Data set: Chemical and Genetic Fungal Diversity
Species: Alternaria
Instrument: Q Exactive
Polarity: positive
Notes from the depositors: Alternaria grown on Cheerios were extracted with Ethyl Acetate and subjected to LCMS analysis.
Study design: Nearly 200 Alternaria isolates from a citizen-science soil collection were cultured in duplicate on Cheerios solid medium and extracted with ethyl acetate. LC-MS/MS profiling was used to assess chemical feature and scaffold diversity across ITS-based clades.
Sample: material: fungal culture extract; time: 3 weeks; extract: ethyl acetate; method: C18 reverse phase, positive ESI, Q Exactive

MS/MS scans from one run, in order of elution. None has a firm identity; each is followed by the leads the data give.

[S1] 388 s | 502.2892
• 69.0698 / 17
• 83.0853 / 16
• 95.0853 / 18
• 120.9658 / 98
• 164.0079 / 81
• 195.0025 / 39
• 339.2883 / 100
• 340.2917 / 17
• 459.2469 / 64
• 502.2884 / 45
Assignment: Ion C23H46NNaO7P+, likely [M+Na]+ of C23H46NO7P; structure open.
Fragment ions: 69.0698 C5H9+; 83.0853 C6H11+; 95.0853 C7H11+; 164.0079 C2H8NNaO4P+; 195.0025 C3H9NaO6P+; 339.2883 C21H39O3+; 459.2469 C21H41NaO7P+ (loss of C2H5N); 502.2884 C23H46NNaO7P+ (precursor)

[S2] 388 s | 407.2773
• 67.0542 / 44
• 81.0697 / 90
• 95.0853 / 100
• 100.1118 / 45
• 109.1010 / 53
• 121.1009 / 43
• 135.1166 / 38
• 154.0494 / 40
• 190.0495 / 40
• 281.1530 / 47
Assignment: Tentative composition C24H39O5+.
Fragment ions: 67.0542 C5H7+; 81.0697 C6H9+; 95.0853 C7H11+; 109.1010 C8H13+; 135.1166 C10H15+

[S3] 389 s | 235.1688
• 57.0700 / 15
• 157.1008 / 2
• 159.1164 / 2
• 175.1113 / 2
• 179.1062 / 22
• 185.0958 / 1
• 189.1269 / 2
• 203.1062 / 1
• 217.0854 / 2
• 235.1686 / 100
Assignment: Likely 3,5-Ditert-butyl-4-hydroxybenzaldehyde, CC(C)(C)c1cc(C=O)cc(C(C)(C)C)c1O (C15H22O2, [M+H]+).
Chance of each structure for C15H22O2 [M+H]+: 3,5-Ditert-butyl-4-hydroxybenzaldehyde, CC(C)(C)c1cc(C=O)cc(C(C)(C)C)c1O, p=0.82; 3,5-Di-tert-butylsalicylaldehyde, CC(C)(C)c1cc(C=O)c(O)c(C(C)(C)C)c1, p=0.06; something else, p=0.12
Fragment ions: 57.0700 C4H9+ (*C(C)(C)C); 157.1008 C12H13+ (loss of C3H10O2); 159.1164 C12H15+ (loss of C3H8O2); 175.1113 C12H15O+ (loss of C3H8O); 179.1062 C11H15O2+ (*c1cc(C=O)cc(C(C)(C)C)c1O); 189.1269 C13H17O+ (loss of C2H6O); 235.1686 C15H23O2+ (precursor)

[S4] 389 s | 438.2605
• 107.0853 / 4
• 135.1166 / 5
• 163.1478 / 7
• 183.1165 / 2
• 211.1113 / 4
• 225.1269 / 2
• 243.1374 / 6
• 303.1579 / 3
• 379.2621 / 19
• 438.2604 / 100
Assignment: Ion C25H37NNaO4+, likely [M+Na]+ of C25H37NO4; structure open. This ion alone may not settle the call.
Fragment ions: 107.0853 C8H11+; 135.1166 C10H15+; 163.1478 C12H19+; 183.1165 C14H15+; 211.1113 C15H15O+; 225.1269 C16H17O+; 243.1374 C16H19O2+; 303.1579 C18H23O4+; 438.2604 C25H37NNaO4+ (precursor)

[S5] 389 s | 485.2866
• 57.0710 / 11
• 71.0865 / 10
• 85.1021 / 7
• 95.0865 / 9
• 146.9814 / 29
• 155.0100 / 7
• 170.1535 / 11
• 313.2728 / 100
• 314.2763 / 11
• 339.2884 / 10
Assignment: Likely the lipid LPG 16:0 (C22H45O9P, [M+H]+). This scan alone may not settle the call.
Fragment ions: 155.0100 C3H8O5P+; 313.2728 C19H37O3+; 339.2884 C21H39O3+

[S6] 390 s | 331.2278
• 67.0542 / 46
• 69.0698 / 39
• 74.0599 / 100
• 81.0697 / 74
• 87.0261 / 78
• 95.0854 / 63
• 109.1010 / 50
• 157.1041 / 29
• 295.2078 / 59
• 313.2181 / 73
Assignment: Tentative composition C21H31O3+.
Fragment ions: 67.0542 C5H7+; 69.0698 C5H9+; 81.0697 C6H9+; 95.0854 C7H11+; 109.1010 C8H13+

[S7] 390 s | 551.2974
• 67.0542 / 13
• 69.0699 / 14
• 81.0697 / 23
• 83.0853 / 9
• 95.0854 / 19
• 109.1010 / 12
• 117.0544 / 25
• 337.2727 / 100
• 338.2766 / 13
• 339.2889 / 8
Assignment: Tentative composition C26H48O10P+.
Fragment ions: 67.0542 C5H7+; 69.0699 C5H9+; 81.0697 C6H9+; 83.0853 C6H11+; 95.0854 C7H11+; 109.1010 C8H13+; 117.0544 C5H9O3+; 337.2727 C21H37O3+; 339.2889 C21H39O3+

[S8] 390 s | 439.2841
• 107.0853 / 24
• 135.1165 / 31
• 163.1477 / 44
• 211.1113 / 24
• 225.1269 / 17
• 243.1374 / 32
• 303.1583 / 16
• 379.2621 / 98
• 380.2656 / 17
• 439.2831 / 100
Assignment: Tentative composition C28H39O4+. This scan alone may not settle the call.
Chance of each structure for C28H38O4 [M+H]+: CC(C=CC(C)C1CCC2C3=CC(=O)C4=CC(=O)CCC4(C)C3CCC21C)C(C)C(=O)O (in silico), p=0.14; CC(C=CC(C)C1CCC2C3=C(CCC21C)C1(C)CCC(=O)CC1=CC3=O)C(C)C(=O)O (in silico), p=0.03; something else, p=0.83
Fragment ions: 107.0853 C8H11+; 135.1165 C10H15+; 163.1477 C12H19+; 211.1113 C15H15O+; 225.1269 C16H17O+; 243.1374 C16H19O2+; 303.1583 C18H23O4+; 379.2621 C26H35O2+ (loss of C2H4O2); 439.2831 C28H39O4+ (precursor)

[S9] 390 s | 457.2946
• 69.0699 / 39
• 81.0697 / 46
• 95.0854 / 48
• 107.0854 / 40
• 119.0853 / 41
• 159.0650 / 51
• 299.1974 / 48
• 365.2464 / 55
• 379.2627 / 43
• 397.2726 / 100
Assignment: Tentative composition C28H41O5+. This scan alone may not settle the call.
Fragment ions: 69.0699 C5H9+; 81.0697 C6H9+; 95.0854 C7H11+; 107.0854 C8H11+; 119.0853 C9H11+; 159.0650 C7H11O4+; 365.2464 C25H33O2+ (loss of C3H8O3); 379.2627 C26H35O2+ (loss of C2H6O3); 397.2726 C26H37O3+ (loss of C2H4O2)

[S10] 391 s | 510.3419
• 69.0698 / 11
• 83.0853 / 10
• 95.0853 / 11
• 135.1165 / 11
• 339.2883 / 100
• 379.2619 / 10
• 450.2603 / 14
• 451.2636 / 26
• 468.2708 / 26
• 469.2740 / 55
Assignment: Tentative composition C28H48NO7+.
Fragment ions: 69.0698 C5H9+; 83.0853 C6H11+; 95.0853 C7H11+; 135.1165 C10H15+; 339.2883 C21H39O3+; 379.2619 C26H35O2+; 450.2603 C25H38O7+•

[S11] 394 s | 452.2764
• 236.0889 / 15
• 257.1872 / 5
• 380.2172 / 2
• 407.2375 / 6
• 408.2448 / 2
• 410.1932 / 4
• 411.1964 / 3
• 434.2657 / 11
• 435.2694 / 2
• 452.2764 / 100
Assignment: Tentatively Antibiotic PF 1052, CCC(C)C1C(=O)C(=C(O)C2C3C(C)CC(C)CC3C=CC2C2(C)OC2C)C(=O)N1C or a related isomer (C26H39NO4, [M+Na]+). Likely class: Pyrrolidines.
Chance of each structure for C26H39NO4 [M+Na]+: Antibiotic PF 1052, CCC(C)C1C(=O)C(=C(O)C2C3C(C)CC(C)CC3C=CC2C2(C)OC2C)C(=O)N1C, p=0.52; C=C(C(C)O)C1C=CC2CC(C)CC(C)C2C1C(O)=C1C(=O)C(C(C)CC)N(C)C1=O, p=0.04; Trichobotrysin A, CCC(C)C1C(=O)C(=C(O)C2C3C(C)CCCC3C=C(C)C2C2(C)OC2C)C(=O)N1C, p=0.04; something else, p=0.40
Fragment ions: 236.0889 C10H15NNaO4+; 257.1872 C16H26NaO+; 434.2657 C26H37NNaO3+ (loss of H2O); 452.2764 C26H39NNaO4+ (precursor)

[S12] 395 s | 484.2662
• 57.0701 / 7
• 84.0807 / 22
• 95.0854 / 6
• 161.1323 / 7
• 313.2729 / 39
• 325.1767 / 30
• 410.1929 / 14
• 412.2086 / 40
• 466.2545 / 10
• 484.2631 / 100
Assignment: By mass alone: 161.1323 C12H17+, 95.0854 C7H11+, 84.0807 C5H10N+, 57.0701 C4H9+. Tentative formulas, best first: C26H39NNaO6+, score 0.16.

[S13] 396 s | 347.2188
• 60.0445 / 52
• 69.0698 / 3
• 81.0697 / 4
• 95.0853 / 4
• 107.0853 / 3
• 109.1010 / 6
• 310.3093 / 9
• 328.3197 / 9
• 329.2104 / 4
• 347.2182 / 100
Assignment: Ion formula C19H32NaO4+; adduct and structure open. This ion alone may not settle the call.

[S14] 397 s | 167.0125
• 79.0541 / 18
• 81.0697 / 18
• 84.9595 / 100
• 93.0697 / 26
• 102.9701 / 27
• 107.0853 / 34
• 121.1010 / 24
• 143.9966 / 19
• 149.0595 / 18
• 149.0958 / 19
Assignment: Reads as inorganic or metal-containing ion. This scan alone may not settle the call.

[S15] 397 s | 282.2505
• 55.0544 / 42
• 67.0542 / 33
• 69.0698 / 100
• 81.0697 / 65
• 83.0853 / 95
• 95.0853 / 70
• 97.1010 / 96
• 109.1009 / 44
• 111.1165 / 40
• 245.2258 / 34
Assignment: Tentative composition C18H33O2+. What was isolated is the M+1 isotope of that ion.

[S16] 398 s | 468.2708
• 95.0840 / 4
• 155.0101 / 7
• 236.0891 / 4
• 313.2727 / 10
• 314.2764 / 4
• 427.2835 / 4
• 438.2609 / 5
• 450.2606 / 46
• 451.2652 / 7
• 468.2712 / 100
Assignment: Ion C26H39NNaO5+, likely [M+Na]+ of C26H39NO5; structure open.
Fragment ions: 236.0891 C10H15NNaO4+; 438.2609 C25H37NNaO4+ (loss of CH2O); 450.2606 C26H37NNaO4+ (loss of H2O); 468.2712 C26H39NNaO5+ (precursor)

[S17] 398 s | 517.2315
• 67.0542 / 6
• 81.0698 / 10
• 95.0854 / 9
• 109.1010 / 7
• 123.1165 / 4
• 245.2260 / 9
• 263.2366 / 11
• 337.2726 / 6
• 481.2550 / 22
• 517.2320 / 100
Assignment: Ion C27H39ClNaO6+, likely [M+Na]+ of C27H39ClO6; structure open. This scan alone may not settle the call.
Fragment ions: 67.0542 C5H7+; 81.0698 C6H9+; 95.0854 C7H11+; 109.1010 C8H13+; 123.1165 C9H15+; 245.2260 C18H29+; 263.2366 C18H31O+; 337.2726 C21H37O3+; 481.2550 C27H38NaO6+ (loss of HCl); 517.2320 C27H39ClNaO6+ (precursor)

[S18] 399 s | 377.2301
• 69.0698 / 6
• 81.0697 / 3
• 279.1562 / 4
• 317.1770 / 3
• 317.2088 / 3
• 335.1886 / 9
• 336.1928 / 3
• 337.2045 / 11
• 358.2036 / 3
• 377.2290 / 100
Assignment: Tentative composition C20H34NaO5+. This scan alone may not settle the call.
Fragment ions: 69.0698 C5H9+; 81.0697 C6H9+; 279.1562 C14H24NaO4+ (loss of C6H10O); 317.2088 C18H30NaO3+ (loss of C2H4O2); 377.2290 C20H34NaO5+ (precursor)

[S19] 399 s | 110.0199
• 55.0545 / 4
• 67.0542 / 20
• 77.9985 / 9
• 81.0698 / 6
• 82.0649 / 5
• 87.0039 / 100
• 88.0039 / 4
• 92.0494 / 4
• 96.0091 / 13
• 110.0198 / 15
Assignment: No annotation.

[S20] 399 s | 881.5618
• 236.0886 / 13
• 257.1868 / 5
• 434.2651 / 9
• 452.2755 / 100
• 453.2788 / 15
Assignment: Tentatively Antibiotic PF 1052, CCC(C)C1C(=O)C(=C(O)C2C3C(C)CC(C)CC3C=CC2C2(C)OC2C)C(=O)N1C or a related isomer (C26H39NO4, [2M+Na]+). This ion alone may not settle the call.
Fragment ions: 236.0886 C10H15NNaO4+; 257.1868 C16H26NaO+; 434.2651 C26H37NNaO3+; 452.2755 C26H39NNaO4+

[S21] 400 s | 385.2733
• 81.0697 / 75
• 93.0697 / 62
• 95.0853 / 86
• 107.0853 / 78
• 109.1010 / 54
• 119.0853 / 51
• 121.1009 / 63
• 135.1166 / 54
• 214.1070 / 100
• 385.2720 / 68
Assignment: Ion formula C25H37O3+; adduct and structure open.
Fragment ions: 81.0697 C6H9+; 93.0697 C7H9+; 95.0853 C7H11+; 107.0853 C8H11+; 109.1010 C8H13+; 119.0853 C9H11+; 135.1166 C10H15+; 385.2720 C25H37O3+ (precursor)

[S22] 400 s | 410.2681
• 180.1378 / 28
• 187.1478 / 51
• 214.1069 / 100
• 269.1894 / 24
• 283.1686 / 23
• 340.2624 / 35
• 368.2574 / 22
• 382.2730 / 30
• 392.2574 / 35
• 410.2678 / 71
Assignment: Mass differences fit H2O to 392.2574, CO to 382.2730, C2H2O to 368.2574.

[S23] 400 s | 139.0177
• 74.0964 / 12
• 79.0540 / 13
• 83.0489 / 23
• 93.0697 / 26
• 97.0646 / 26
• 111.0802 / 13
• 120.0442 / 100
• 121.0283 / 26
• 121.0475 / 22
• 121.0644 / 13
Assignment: Likely calcium adduct ion: CaC4H7N2O+. This scan alone may not settle the call.

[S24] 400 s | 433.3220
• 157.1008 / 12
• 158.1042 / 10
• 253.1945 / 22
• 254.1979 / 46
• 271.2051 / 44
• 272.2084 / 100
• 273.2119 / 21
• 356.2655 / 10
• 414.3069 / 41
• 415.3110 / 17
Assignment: By mass alone: 157.1008 C12H13+.

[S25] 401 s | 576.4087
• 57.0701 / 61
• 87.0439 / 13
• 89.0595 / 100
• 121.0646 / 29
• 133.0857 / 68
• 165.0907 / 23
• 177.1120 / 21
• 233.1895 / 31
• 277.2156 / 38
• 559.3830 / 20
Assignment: [M+NH4]+ of C30H54O9; best candidate, uncertain: Anapoe-X-114, CC(C)(C)CC(C)(C)c1ccc(OCCOCCOCCOCCOCCOCCOCCOCCO)cc1.
Chance of each structure for C30H54O9 [M+NH4]+: Anapoe-X-114, CC(C)(C)CC(C)(C)c1ccc(OCCOCCOCCOCCOCCOCCOCCOCCO)cc1, p=0.53; CCCCCCCCc1ccc(OCCOCCOCCOCCOCCOCCOCCOCCO)cc1, p=0.11; something else, p=0.36
Fragment ions: 57.0701 C4H9+; 87.0439 C4H7O2+; 89.0595 C4H9O2+; 121.0646 C8H9O+; 133.0857 C6H13O3+; 165.0907 C10H13O2+; 177.1120 C8H17O4+; 233.1895 C16H25O+; 277.2156 C18H29O2+; 559.3830 C30H55O9+ (loss of NH3)

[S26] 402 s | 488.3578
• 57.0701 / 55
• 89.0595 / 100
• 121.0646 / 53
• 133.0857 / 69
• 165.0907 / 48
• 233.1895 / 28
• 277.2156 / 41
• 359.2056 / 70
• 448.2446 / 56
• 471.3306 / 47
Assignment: [M+NH4]+ of C26H46O7; best candidate, uncertain: CC(C)(C)CC(C)(C)c1ccc(OCCOCCOCCOCCOCCOCCO)cc1.
Chance of each structure for C26H46O7 [M+NH4]+: CC(C)(C)CC(C)(C)c1ccc(OCCOCCOCCOCCOCCOCCO)cc1, p=0.66; something else, p=0.34
Fragment ions: 57.0701 C4H9+; 121.0646 C8H9O+; 165.0907 C10H13O2+; 233.1895 C16H25O+; 359.2056 C18H31O7+; 471.3306 C26H47O7+ (loss of NH3)

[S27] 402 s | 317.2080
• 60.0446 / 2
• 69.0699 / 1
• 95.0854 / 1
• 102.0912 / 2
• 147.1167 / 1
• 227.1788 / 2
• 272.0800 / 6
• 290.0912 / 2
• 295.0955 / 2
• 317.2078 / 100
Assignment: Tentative composition C18H30NaO3+.

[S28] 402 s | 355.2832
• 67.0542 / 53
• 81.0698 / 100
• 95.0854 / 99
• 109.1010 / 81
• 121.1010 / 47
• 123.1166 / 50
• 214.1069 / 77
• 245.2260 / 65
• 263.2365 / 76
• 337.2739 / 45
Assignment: Ion C21H39O4+, likely [M+H]+ of C21H38O4; structure open.
Fragment ions: 67.0542 C5H7+; 81.0698 C6H9+; 95.0854 C7H11+; 109.1010 C8H13+; 123.1166 C9H15+; 245.2260 C18H29+; 263.2365 C18H31O+ (loss of C3H8O3); 337.2739 C21H37O3+ (loss of H2O)

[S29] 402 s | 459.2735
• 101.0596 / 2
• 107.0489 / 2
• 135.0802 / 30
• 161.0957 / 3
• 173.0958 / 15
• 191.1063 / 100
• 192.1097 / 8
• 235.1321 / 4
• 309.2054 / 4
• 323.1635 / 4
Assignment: Likely CCCCOCCOCC(O)COc1ccc(C(C)(C)c2ccc(OCC3CO3)cc2)cc1 (C27H38O6, [M+H]+).
Chance of each structure for C27H38O6 [M+H]+: CCCCOCCOCC(O)COc1ccc(C(C)(C)c2ccc(OCC3CO3)cc2)cc1, p=0.71; something else, p=0.29
Fragment ions: 135.0802 C9H11O+; 173.0958 C12H13O+; 191.1063 C12H15O2+ (*C(C)(C)c1ccc(OCC2CO2)cc1); 309.2054 C18H29O4+ (*C(C)(C)c1ccc(OCC(O)COCCOCCCC)cc1)

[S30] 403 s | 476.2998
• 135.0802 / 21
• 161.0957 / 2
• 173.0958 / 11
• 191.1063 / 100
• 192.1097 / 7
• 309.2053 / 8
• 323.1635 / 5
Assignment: Likely CCCCOCCOCC(O)COc1ccc(C(C)(C)c2ccc(OCC3CO3)cc2)cc1 (C27H38O6, [M+NH4]+).
Chance of each structure for C27H38O6 [M+NH4]+: CCCCOCCOCC(O)COc1ccc(C(C)(C)c2ccc(OCC3CO3)cc2)cc1, p=0.78; something else, p=0.22
Fragment ions: 135.0802 C9H11O+; 173.0958 C12H13O+; 191.1063 C12H15O2+ (*C(C)(C)c1ccc(OCC2CO2)cc1); 309.2053 C18H29O4+ (*C(C)(C)c1ccc(OCC(O)COCCOCCCC)cc1)
